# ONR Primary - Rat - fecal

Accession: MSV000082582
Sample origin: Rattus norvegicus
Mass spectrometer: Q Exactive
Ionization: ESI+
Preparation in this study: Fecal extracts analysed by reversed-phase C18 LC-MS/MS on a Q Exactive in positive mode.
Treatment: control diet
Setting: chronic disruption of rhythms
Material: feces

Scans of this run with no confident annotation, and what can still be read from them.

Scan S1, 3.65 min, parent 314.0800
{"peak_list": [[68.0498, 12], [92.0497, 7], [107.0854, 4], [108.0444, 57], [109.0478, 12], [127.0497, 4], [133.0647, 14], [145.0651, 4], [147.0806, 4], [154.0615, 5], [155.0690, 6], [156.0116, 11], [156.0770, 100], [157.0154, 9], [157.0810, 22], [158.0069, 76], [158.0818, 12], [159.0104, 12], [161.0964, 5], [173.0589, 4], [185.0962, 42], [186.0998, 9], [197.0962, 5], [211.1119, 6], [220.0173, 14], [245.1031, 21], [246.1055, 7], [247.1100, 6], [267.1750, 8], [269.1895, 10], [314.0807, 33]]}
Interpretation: By mass alone: 158.0818 C7H12NO3+, 156.0770 C6H10N3O2+, 108.0444 C6H6NO+, 92.0497 C6H6N+, 68.0498 C4H6N+.

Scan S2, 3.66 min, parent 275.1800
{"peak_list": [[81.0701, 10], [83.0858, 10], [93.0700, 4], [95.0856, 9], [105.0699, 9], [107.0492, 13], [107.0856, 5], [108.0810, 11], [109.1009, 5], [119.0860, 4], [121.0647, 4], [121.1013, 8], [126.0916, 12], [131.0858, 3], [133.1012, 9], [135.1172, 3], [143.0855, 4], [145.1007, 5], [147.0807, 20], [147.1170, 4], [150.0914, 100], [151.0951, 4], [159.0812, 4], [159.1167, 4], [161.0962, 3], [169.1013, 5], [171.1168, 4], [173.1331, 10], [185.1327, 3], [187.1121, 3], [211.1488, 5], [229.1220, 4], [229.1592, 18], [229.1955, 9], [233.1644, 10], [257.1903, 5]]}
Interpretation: By mass alone: 169.1013 C13H13+, 126.0916 C7H12NO+, 105.0699 C8H9+, 95.0856 C7H11+, 83.0858 C6H11+, 81.0701 C6H9+.

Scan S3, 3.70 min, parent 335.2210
{"peak_list": [[81.0700, 9, "C6H9+"], [91.0541, 29, "C7H7+"], [93.0704, 14, "C7H9+"], [95.0856, 16, "C7H11+"], [107.0856, 36, "C8H11+"], [109.1012, 39, "C8H13+"], [119.0855, 29, "C9H11+"], [121.1014, 64, "C9H13+"], [125.0965, 10, "C8H13O+"], [126.0916, 15], [131.0858, 9, "C10H11+"], [133.1007, 13, "C10H13+"], [139.1116, 11, "C9H15O+"], [143.0854, 9, "C11H11+"], [145.1013, 12, "C11H13+"], [147.0800, 11, "C10H11O+"], [149.1332, 8, "C11H17+"], [150.0910, 9], [159.1165, 12, "C12H15+"], [167.1068, 13, "C10H15O2+"], [187.1109, 13, "C13H15O+"], [187.1499, 9], [201.1637, 41, "C15H21+"], [210.1127, 100], [215.1803, 9, "C16H23+"], [229.1950, 34, "C17H25+"], [244.2287, 13], [247.1719, 8], [253.1942, 12], [271.2053, 14, "C19H27O+"], [275.1739, 9], [275.2010, 17, "C18H27O2+"], [289.1816, 10], [289.2157, 13, "C19H29O2+"], [299.1995, 15], [335.2235, 52, "precursor"]]}
Interpretation: C20H31O4+; most likely C20H30O4 as [M+H]+. No structure assigned. Confidence 0.82.
Chance of each structure for C20H30O4 [M+H]+: 9% CC1(C(=O)O)CCCC2(C)C3CCC4CC3(CCC12)CC4C(=O)O | 7% Agathic acid, C=C1CCC2C(C)(C(=O)O)CCCC2(C)C1CCC(C)=CC(=O)O | 3% C=C1C(O)C23CCC4C(C)(C(=O)O)CCCC4(C)C2CCC1(O)C3 | 81% something else

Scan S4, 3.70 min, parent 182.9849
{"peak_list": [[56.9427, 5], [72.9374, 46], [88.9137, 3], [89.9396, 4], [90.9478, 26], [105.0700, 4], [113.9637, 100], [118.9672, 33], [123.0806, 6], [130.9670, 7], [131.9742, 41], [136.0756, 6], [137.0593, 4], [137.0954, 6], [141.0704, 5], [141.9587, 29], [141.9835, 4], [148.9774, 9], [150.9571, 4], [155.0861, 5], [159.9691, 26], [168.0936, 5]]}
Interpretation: Likely inorganic or metal-containing ion. Confidence 0.80.

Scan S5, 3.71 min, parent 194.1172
{"peak_list": [[58.0657, 18, "C3H8N+"], [71.9521, 13], [111.9685, 5], [112.9785, 5], [129.9790, 2], [130.9890, 6], [133.1016, 4, "C10H13+"], [135.0441, 55, "C8H7O2+"], [147.1167, 5], [171.0326, 4], [189.0434, 5], [194.1176, 100, "precursor"]]}
Interpretation: C11H16NO2+; most likely C11H16NO2 as [M]+. No structure assigned. Confidence 0.79.
Chance of each structure for C11H16NO2 [M]+: 48% (4-carboxyphenyl)methyl-trimethylazanium, C[N+](C)(C)Cc1ccc(C(=O)O)cc1 | 3% (3-carboxyphenyl)methyl-trimethylazanium, C[N+](C)(C)Cc1cccc(C(=O)O)c1 | 49% something else

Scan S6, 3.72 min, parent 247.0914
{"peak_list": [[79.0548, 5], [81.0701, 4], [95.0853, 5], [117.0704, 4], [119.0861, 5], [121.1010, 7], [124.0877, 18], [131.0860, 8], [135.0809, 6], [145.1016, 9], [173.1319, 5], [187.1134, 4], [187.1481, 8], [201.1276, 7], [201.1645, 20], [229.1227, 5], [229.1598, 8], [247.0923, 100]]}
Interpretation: By mass alone: 145.1016 C11H13+, 135.0809 C9H11O+, 131.0860 C10H11+, 121.1010 C9H13+, 119.0861 C9H11+, 117.0704 C9H9+, 95.0853 C7H11+, 81.0701 C6H9+, 79.0548 C6H7+.

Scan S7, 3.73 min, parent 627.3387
{"peak_list": [[83.0858, 3], [126.0916, 9, "C7H12NO+"], [180.0656, 4], [180.1017, 4, "C10H14NO2+"], [359.1603, 16, "C19H23N2O5+"], [377.1709, 100, "C19H25N2O6+"], [377.2175, 4], [378.1741, 12], [466.2341, 14, "C26H32N3O5+"], [484.2449, 5, "C26H34N3O6+"], [502.2549, 28, "C26H36N3O7+"], [503.2557, 3]]}
Interpretation: Best ion formula, uncertain: C33H47N4O8+. Confidence 0.63.

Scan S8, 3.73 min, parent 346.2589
{"peak_list": [[60.0448, 100, "C2H6NO+"], [99.0805, 6, "C6H11O+"], [109.1014, 5, "C8H13+"], [139.1121, 7, "C9H15O+"], [142.1228, 8, "C8H16NO+"], [155.1062, 8, "C9H15O2+"], [160.1333, 6, "C8H18NO2+"], [173.1172, 17, "C9H17O3+"], [196.1335, 5], [211.1331, 4], [214.1438, 4], [232.1541, 5, "C11H22NO4+"], [346.2594, 13, "precursor"]]}
Interpretation: Best ion formula, uncertain: C18H36NO5+. This scan alone may not settle the call. Confidence 0.85.

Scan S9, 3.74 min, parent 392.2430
{"peak_list": [[81.0700, 42, "C6H9+"], [95.0858, 47, "C7H11+"], [107.9365, 36], [119.0857, 44, "C9H11+"], [121.1013, 69, "C9H13+"], [130.0120, 41], [133.1525, 52], [145.1008, 64, "C11H13+"], [147.1169, 57, "C11H15+"], [171.1181, 50], [225.0645, 45], [251.1797, 98, "C19H23+"], [310.2166, 100, "C21H28NO+"], [328.2269, 51, "C21H30NO2+"], [356.2225, 55, "C22H30NO3+"], [369.1815, 45], [374.2349, 77]]}
Interpretation: Best ion formula, uncertain: C22H34NO5+. Confidence 0.88.
Chance of each structure for C22H33NO5 [M+H]+: 10% Nileprost, CCCCC(C)C(O)C=CC1C(O)CC2OC(=C(C#N)CCCC(=O)O)CC21 | 90% something else

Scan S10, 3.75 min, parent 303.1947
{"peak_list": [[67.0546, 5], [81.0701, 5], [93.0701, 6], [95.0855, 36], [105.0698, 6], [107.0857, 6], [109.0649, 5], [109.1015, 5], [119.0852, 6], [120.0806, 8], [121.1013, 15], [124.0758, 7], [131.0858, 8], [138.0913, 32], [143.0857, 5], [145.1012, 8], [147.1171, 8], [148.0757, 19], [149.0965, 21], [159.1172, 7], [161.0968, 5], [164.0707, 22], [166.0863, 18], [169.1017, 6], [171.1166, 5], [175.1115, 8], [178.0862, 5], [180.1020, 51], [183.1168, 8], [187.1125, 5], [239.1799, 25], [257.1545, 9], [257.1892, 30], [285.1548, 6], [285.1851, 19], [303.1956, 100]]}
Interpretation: Precursor loses H2O to 285.1851, CH2O2 to 257.1892, C2H6O to 257.1545, CH2O2 + H2O to 239.1799. By mass alone: 171.1166 C13H15+, 169.1017 C13H13+, 159.1172 C12H15+, 149.0965 C10H13O+, 147.1171 C11H15+, 145.1012 C11H13+, 143.0857 C11H11+, 138.0913 C8H12NO+, 131.0858 C10H11+, 124.0758 C7H10NO+, 121.1013 C9H13+, 119.0852 C9H11+, 109.1015 C8H13+, 109.0649 C7H9O+, 107.0857 C8H11+, 105.0698 C8H9+, 95.0855 C7H11+, 93.0701 C7H9+, 81.0701 C6H9+, 67.0546 C5H7+.

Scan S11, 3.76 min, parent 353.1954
{"peak_list": [[67.0548, 11, "C5H7+"], [81.0700, 22, "C6H9+"], [91.0543, 10, "C7H7+"], [93.0705, 15, "C7H9+"], [107.0856, 59, "C8H11+"], [119.0858, 18, "C9H11+"], [121.1010, 13, "C9H13+"], [123.1165, 14, "C9H15+"], [131.0856, 16, "C10H11+"], [139.9684, 13], [145.1024, 13], [149.0958, 15, "C10H13O+"], [157.1012, 17, "C12H13+"], [159.1168, 19, "C12H15+"], [167.1064, 100, "C10H15O2+"], [173.1312, 12], [179.1071, 11, "C11H15O2+"], [197.1339, 20], [201.1272, 14, "C14H17O+"], [211.1479, 25, "C16H19+"], [289.0098, 12], [289.1815, 19], [291.1973, 12], [335.1856, 13, "C19H27O5+"], [335.2348, 45], [353.1938, 55, "precursor"]]}
Interpretation: Best ion formula, uncertain: C19H29O6+. This ion alone may not settle the call. Confidence 0.85.

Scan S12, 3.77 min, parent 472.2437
{"peak_list": [[124.0755, 5, "C7H10NO+"], [168.0655, 7, "C8H10NO3+"], [180.1019, 100, "C10H14NO2+"], [181.1055, 6], [303.1699, 27, "C17H23N2O3+"], [304.1739, 3], [347.1602, 29, "C18H23N2O5+"], [472.2444, 3, "precursor"]]}
Interpretation: Ion formula C25H34N3O6+; adduct and structure open. This scan alone may not settle the call. Confidence 0.92.

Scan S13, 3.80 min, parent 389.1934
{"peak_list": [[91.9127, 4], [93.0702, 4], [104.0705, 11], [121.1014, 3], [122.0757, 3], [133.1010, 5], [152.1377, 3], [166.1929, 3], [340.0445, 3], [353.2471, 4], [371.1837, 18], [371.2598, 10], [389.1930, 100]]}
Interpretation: Best ion formula, uncertain: C20H30NaO6+.

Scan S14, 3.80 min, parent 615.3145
{"peak_list": [[146.0574, 7, "C7H9NNaO+"], [148.0732, 23, "C7H11NNaO+"], [158.0940, 3], [190.0836, 51, "C9H13NNaO2+"], [202.0840, 100, "C10H13NNaO2+"], [203.0892, 4], [280.2967, 3], [281.1625, 4], [311.1382, 3], [313.1522, 17, "C16H22N2NaO3+"], [315.1672, 15], [319.1874, 3], [324.9848, 3], [325.1514, 12], [327.1687, 5, "C17H24N2NaO3+"], [354.9657, 3], [367.1628, 4], [388.6633, 3], [424.7265, 3], [490.2314, 11, "C26H33N3NaO5+"], [492.2497, 6], [615.3146, 14, "precursor"]]}
Interpretation: [M+Na]+ of C33H44N4O6; best candidate, uncertain: Urobilinogen, CCC1=C(C)C(Cc2[nH]c(Cc3[nH]c(CC4NC(=O)C(C)=C4CC)c(C)c3CCC(=O)O)c(CCC(=O)O)c2C)NC1=O. Likely class: Tetrapyrroles and derivatives. Confidence 0.67.
Chance of each structure for C33H44N4O6 [M+Na]+: 67% Urobilinogen, CCC1=C(C)C(Cc2[nH]c(Cc3[nH]c(CC4NC(=O)C(C)=C4CC)c(C)c3CCC(=O)O)c(CCC(=O)O)c2C)NC1=O | 8% CCC1=C(C)C(Cc2[nH]c(Cc3[nH]c(CC4NC(=O)C(CC)=C4C)c(C)c3CCC(=O)O)c(CCC(=O)O)c2C)NC1=O | 25% something else

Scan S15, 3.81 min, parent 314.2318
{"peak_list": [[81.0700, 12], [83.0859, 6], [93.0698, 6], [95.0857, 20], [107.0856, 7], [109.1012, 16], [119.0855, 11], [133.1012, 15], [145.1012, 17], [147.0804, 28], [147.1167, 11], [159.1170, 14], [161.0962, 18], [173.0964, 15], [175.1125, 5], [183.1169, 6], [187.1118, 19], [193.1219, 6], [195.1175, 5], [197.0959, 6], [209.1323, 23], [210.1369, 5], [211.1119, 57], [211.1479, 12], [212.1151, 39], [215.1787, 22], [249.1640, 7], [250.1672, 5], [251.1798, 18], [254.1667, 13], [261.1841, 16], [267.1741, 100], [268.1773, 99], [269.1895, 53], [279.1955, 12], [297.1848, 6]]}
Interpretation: Ion formula C17H32NO4+; adduct and structure open. This scan alone may not settle the call. Much of the strong signal is not assigned to this ion.
